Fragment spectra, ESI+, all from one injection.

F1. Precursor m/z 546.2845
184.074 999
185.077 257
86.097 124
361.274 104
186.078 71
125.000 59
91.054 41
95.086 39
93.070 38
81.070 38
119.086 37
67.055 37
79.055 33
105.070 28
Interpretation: A weak lead: LPS 20:4, C26H44NO9P, [M+H]+. RT = 357 s.
Peak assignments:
  86.097 C5H12N+
  91.054 C7H7+
  125.000 C2H6O4P+
  184.074 C5H15NO4P+
  361.274 C23H37O3+ (loss of C3H8NO6P)

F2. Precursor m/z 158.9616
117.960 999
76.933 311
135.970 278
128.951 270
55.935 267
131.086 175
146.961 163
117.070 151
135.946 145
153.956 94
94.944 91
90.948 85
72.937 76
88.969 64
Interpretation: Likely inorganic or metal-containing ion. RT = 333 s

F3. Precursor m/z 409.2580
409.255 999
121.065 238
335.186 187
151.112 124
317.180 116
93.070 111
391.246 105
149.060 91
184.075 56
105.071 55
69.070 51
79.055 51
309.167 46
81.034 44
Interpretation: Tentative formulas, best first: C23H37O6+ (75% of fragment height). Under C23H37O6+: fragments: 335.186 C19H27O5+, 151.112 C10H15O+, 149.060 C9H9O2+, 121.065 C8H9O+, 105.071 C8H9+, 93.070 C7H9+, 81.034 C5H5O+, 79.055 C6H7+, 69.070 C5H9+. RT = 352 s

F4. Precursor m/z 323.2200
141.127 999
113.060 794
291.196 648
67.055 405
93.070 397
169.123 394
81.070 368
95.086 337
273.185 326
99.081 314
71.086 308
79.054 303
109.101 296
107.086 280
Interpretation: Low-mass fragments fit 169.123 C10H17O2+, 141.127 C9H17O+, 113.060 C6H9O2+, 109.101 C8H13+, 107.086 C8H11+, 99.081 C6H11O+, 95.086 C7H11+, 93.070 C7H9+, 81.070 C6H9+, 79.054 C6H7+, 71.086 C5H11+, 67.055 C5H7+. RT = 357 s

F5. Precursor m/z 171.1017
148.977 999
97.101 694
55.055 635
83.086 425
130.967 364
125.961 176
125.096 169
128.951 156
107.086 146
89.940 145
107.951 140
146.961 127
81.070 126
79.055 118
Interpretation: Composition C9H15O3+; not identified further. Likely class: Lactones. RT = 336 s.
Peak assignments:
  55.055 C4H7+ (loss of C5H8O3)
  79.055 C6H7+ (loss of C3H8O3)
  81.070 C6H9+ (loss of C3H6O3)
  83.086 C6H11+ (loss of C3H4O3)
  97.101 C7H13+ (loss of C2H2O3)
  107.086 C8H11+ (loss of CH2O2 + H2O)
  125.096 C8H13O+ (loss of CH2O2)

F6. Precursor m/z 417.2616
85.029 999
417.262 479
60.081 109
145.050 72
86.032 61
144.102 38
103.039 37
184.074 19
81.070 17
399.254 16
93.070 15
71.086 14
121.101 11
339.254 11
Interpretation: Likely formula C23H38O5 ([M+Na]+, ion C23H38NaO5+). RT = 357 s.
Peak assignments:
  85.029 C4H5O2+
  145.050 C6H9O4+
  417.262 C23H38NaO5+ precursor
Ranked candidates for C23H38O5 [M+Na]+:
  0.24 Gemeprost, CCCCC(C)(C)C(O)C=CC1C(O)CC(=O)C1CCCCC=CC(=O)OC
  0.76 something else

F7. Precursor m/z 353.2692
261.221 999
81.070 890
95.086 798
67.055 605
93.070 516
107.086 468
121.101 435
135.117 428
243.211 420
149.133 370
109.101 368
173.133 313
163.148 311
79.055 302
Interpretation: A weak lead: MG 18:3, C21H36O4, [M+H]+. RT = 334 s.
Peak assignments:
  67.055 C5H7+
  79.055 C6H7+
  81.070 C6H9+
  93.070 C7H9+
  95.086 C7H11+
  107.086 C8H11+
  109.101 C8H13+
  121.101 C9H13+
  135.117 C10H15+
  149.133 C11H17+
  163.148 C12H19+ (loss of C9H18O4)
  173.133 C13H17+ (loss of C8H20O4)
  243.211 C18H27+ (loss of C3H10O4)
  261.221 C18H29O+ (loss of C3H8O3)

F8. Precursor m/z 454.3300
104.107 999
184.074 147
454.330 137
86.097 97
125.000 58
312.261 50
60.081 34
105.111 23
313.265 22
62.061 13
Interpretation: Likely the lipid LPC O-14:0 (C22H48NO6P, [M+H]+). RT = 346 s.
Peak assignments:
  86.097 C5H12N+
  104.107 C5H14NO+
  125.000 C2H6O4P+
  184.074 C5H15NO4P+
  454.330 C22H49NO6P+ precursor

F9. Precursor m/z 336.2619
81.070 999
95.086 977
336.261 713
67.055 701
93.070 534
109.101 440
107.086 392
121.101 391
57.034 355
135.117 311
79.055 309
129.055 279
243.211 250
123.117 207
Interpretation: Composition C21H35O3+; not identified further. What was isolated is the M+1 isotope of that ion. RT = 351 s

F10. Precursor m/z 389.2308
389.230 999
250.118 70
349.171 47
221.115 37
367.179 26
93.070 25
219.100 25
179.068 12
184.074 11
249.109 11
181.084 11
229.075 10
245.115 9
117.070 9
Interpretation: A weak lead: FA 20:4;O3 methyl ester, C21H34O5, [M+Na]+. RT = 353 s.
Peak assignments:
  93.070 C7H9+
  117.070 C9H9+
  179.068 C8H12NaO3+
  181.084 C8H14NaO3+
  184.074 C9H12O4+•
  219.100 C11H16NaO3+ (loss of C10H18O2)
  221.115 C11H18NaO3+ (loss of C10H16O2)
  245.115 C13H18NaO3+ (loss of C8H16O2)
  249.109 C12H18NaO4+ (loss of C9H16O)
  389.230 C21H34NaO5+ precursor

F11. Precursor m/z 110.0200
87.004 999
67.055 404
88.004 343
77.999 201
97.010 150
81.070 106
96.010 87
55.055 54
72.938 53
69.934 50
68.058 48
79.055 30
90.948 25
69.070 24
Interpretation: No confident match or formula. RT = 355 s

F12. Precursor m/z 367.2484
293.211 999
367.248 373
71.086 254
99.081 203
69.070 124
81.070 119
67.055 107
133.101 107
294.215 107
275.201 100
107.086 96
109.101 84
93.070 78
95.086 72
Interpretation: Best ion formula, uncertain: C21H35O5+. RT = 342 s.
Peak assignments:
  67.055 C5H7+
  69.070 C5H9+
  71.086 C5H11+
  81.070 C6H9+
  93.070 C7H9+
  95.086 C7H11+
  99.081 C6H11O+
  107.086 C8H11+
  109.101 C8H13+
  133.101 C10H13+
  275.201 C18H27O2+ (loss of C3H8O3)
  293.211 C18H29O3+ (loss of C3H6O2)
  367.248 C21H35O5+ precursor

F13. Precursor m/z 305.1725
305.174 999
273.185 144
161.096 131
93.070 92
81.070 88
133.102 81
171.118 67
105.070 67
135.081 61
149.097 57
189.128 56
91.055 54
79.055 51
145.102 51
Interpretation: Likely formula C16H26O4 ([M+Na]+, ion C16H26NaO4+). RT = 351 s.
Peak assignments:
  79.055 C6H7+
  81.070 C6H9+
  91.055 C7H7+
  93.070 C7H9+
  105.070 C8H9+
  133.102 C10H13+ (loss of C6H13NaO4)
  135.081 C9H11O+ (loss of C7H15NaO3)
  145.102 C11H13+ (loss of C5H13NaO4)
  149.097 C10H13O+ (loss of C6H13NaO3)
  161.096 C11H13O+ (loss of C5H13NaO3)
  171.118 C13H15+ (loss of C3H11NaO4)
  189.128 C13H17O+ (loss of C3H9NaO3)
  305.174 C16H26NaO4+ precursor

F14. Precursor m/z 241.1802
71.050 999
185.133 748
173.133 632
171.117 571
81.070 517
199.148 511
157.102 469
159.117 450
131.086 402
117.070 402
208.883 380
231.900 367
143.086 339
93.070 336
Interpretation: Best ion formula, uncertain: C14H25O3+. RT = 346 s.
Peak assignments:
  71.050 C4H7O+ (loss of C10H18O2)
  81.070 C6H9+ (loss of C8H16O3)
  93.070 C7H9+ (loss of C7H16O3)
  117.070 C9H9+ (loss of C5H16O3)
  131.086 C10H11+ (loss of C4H14O3)
  143.086 C11H11+ (loss of C3H14O3)
  157.102 C12H13+ (loss of C2H12O3)
  159.117 C12H15+ (loss of C2H10O3)
  171.117 C13H15+ (loss of CH10O3)
  173.133 C13H17+ (loss of CH8O3)

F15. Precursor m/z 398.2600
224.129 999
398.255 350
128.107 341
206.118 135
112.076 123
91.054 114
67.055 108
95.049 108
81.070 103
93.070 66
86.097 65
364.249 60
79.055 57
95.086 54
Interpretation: Low-mass fragments fit 128.107 C7H14NO+, 112.076 C6H10NO+, 95.086 C7H11+, 95.049 C6H7O+, 93.070 C7H9+, 91.054 C7H7+, 86.097 C5H12N+, 81.070 C6H9+, 79.055 C6H7+, 67.055 C5H7+. RT = 338 s

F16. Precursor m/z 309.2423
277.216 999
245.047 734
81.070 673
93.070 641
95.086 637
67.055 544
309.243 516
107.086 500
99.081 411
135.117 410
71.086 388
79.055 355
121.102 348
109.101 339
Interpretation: Best ion formula, uncertain: C19H33O3+. RT = 345 s.
Peak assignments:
  67.055 C5H7+
  71.086 C5H11+
  79.055 C6H7+
  81.070 C6H9+
  93.070 C7H9+
  95.086 C7H11+
  99.081 C6H11O+
  107.086 C8H11+
  109.101 C8H13+
  121.102 C9H13+ (loss of C10H20O3)
  135.117 C10H15+ (loss of C9H18O3)
  277.216 C18H29O2+ (loss of CH4O)
  309.243 C19H33O3+ precursor

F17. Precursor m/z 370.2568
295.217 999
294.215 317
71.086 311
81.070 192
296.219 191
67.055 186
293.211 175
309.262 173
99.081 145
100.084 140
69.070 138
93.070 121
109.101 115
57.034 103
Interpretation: Low-mass fragments fit 109.101 C8H13+, 99.081 C6H11O+, 93.070 C7H9+, 81.070 C6H9+, 71.086 C5H11+, 69.070 C5H9+, 67.055 C5H7+, 57.034 C3H5O+. RT = 339 s

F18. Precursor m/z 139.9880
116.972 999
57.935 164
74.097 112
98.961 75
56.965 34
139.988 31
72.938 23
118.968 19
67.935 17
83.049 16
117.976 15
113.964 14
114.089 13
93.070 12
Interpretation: Likely inorganic or metal-containing ion. A better scan would help confirm this. RT = 346 s

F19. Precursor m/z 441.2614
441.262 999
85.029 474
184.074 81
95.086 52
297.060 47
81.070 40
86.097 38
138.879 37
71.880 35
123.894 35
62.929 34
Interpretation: Tentative formulas, best first: C20H42O8P+ (55% of fragment height). Low-mass fragments fit 95.086 C7H11+, 86.097 C5H12N+, 85.029 C4H5O2+, 81.070 C6H9+. RT = 350 s

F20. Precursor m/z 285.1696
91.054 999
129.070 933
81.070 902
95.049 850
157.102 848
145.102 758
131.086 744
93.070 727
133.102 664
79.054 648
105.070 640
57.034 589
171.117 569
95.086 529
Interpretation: Best ion formula, uncertain: C15H25O5+. RT = 355 s.
Peak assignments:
  57.034 C3H5O+
  79.054 C6H7+
  81.070 C6H9+
  91.054 C7H7+ (loss of C8H18O5)
  93.070 C7H9+ (loss of C8H16O5)
  95.049 C6H7O+ (loss of C9H18O4)
  95.086 C7H11+ (loss of C8H14O5)
  105.070 C8H9+ (loss of C7H16O5)
  129.070 C10H9+ (loss of C5H16O5)
  131.086 C10H11+ (loss of C5H14O5)
  133.102 C10H13+ (loss of C5H12O5)
  145.102 C11H13+ (loss of C4H12O5)
  157.102 C12H13+ (loss of C3H12O5)
  171.117 C13H15+ (loss of C2H10O5)

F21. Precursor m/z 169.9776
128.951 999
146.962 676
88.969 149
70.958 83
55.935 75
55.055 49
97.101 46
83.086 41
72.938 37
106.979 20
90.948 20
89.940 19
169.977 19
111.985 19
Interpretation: Likely inorganic or metal-containing ion. RT = 350 s

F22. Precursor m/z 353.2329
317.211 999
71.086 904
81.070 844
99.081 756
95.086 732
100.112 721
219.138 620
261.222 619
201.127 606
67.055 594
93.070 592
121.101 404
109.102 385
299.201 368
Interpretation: Tentatively 15-keto Prostaglandin E1, CCCCCC(=O)C=CC1C(O)CC(=O)C1CCCCCCC(=O)O (C20H32O5, [M+H]+). RT = 342 s.
Peak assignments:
  67.055 C5H7+
  71.086 C5H11+
  81.070 C6H9+
  93.070 C7H9+
  95.086 C7H11+
  99.081 C6H11O+
  109.102 C8H13+
  121.101 C9H13+
  219.138 C14H19O2+ (loss of C6H14O3)
  261.222 C18H29O+ (loss of C2H4O4)
  299.201 C20H27O2+ (loss of 3 H2O)
  317.211 C20H29O3+ (loss of 2 H2O)
Ranked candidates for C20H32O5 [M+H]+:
  0.63 15-keto Prostaglandin E1, CCCCCC(=O)C=CC1C(O)CC(=O)C1CCCCCCC(=O)O
  0.37 something else

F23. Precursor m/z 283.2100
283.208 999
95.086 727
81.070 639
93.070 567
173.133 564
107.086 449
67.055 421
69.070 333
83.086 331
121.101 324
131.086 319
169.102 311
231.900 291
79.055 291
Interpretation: Low-mass fragments fit 121.101 C9H13+, 107.086 C8H11+, 95.086 C7H11+, 93.070 C7H9+, 83.086 C6H11+, 81.070 C6H9+, 79.055 C6H7+, 69.070 C5H9+, 67.055 C5H7+. RT = 354 s

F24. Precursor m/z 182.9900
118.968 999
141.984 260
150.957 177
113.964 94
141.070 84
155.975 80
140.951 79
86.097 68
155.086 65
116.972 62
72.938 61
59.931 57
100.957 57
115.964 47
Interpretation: Likely inorganic or metal-containing ion. RT = 348 s

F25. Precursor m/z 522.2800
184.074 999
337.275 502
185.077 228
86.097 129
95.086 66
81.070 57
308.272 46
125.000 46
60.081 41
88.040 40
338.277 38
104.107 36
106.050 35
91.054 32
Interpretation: Best ion formula, uncertain: C22H46NNaO9P+. This ion alone may not settle the call. RT = 358 s.
Peak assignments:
  60.081 C3H10N+
  81.070 C6H9+
  86.097 C5H12N+
  95.086 C7H11+
  337.275 C21H37O3+ (loss of CH9NNaO6P)

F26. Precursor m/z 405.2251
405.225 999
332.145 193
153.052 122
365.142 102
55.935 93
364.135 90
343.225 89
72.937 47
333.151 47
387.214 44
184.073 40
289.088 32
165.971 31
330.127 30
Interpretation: Best ion formula, uncertain: C21H34NaO6+. RT = 352 s

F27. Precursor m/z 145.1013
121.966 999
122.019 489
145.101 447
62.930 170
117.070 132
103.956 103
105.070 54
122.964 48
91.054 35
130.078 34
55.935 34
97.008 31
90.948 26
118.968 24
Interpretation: Best ion formula, uncertain: C11H13+. May be an in-source fragment. Much of the strong signal is not assigned to this ion. RT = 354 s

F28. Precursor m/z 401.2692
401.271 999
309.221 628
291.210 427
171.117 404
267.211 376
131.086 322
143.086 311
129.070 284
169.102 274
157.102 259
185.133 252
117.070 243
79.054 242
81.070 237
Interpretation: A weak lead: MG 22:6;O, C25H38O5, [M+H-H2O]+. RT = 352 s.
Peak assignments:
  79.054 C6H7+
  81.070 C6H9+
  117.070 C9H9+
  129.070 C10H9+
  131.086 C10H11+
  143.086 C11H11+
  157.102 C12H13+
  169.102 C13H13+
  171.117 C13H15+
  185.133 C14H17+
  267.211 C20H27+ (loss of C5H10O4)
  291.210 C22H27+ (loss of C3H10O4)
  309.221 C22H29O+ (loss of C3H8O3)
  401.271 C25H37O4+ precursor

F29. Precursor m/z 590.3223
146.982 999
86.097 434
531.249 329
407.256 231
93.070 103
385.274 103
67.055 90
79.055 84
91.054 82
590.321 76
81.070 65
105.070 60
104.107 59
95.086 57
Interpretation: A weak lead: LPC 22:6, C30H50NO7P, [M+Na]+. RT = 358 s.
Peak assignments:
  67.055 C5H7+
  79.055 C6H7+
  81.070 C6H9+
  86.097 C5H12N+
  91.054 C7H7+
  93.070 C7H9+
  95.086 C7H11+
  104.107 C5H14NO+
  105.070 C8H9+
  146.982 C2H5NaO4P+
  385.274 C25H37O3+
  531.249 C27H41NaO7P+ (loss of C3H9N)
  590.321 C30H50NNaO7P+ precursor

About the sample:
Species: Mus musculus
Instrument: Q Exactive
Preparation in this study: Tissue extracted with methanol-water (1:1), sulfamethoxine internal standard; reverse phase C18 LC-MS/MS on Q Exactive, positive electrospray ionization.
Material: kidney
Sex: female
Extract: methanol-water (1:1)
Method: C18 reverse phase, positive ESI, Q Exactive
Project: ABX 3D Mouse Plates 17-21
